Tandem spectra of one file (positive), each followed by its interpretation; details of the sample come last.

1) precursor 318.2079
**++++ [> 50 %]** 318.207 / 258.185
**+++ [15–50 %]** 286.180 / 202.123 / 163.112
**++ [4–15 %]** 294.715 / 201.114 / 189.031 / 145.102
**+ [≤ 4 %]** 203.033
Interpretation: The ion is C19H28NO3+. Elutes at 2411 s.

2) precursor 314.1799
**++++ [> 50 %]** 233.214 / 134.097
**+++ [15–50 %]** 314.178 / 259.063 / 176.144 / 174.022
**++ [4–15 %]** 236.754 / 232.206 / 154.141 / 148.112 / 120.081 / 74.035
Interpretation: By mass alone: 134.097 C9H12N+, 120.081 C8H10N+. Elutes at 2412 s.

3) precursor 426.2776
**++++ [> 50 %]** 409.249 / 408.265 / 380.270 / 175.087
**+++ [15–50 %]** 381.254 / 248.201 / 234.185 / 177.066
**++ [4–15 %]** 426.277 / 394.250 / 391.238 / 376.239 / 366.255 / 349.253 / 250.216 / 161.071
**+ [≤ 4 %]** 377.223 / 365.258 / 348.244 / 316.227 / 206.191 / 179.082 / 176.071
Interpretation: Ion formula probably C25H36N3O3+. A better scan would help confirm this. Elutes at 2413 s.

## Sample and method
Organism: Streptomyces coelicolor
Mass spectrometer: Diones UltiMate 3000
Preparation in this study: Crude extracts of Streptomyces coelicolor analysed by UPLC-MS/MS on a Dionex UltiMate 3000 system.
Title: Streptomyces data August 2019
Tags: Streptomyces
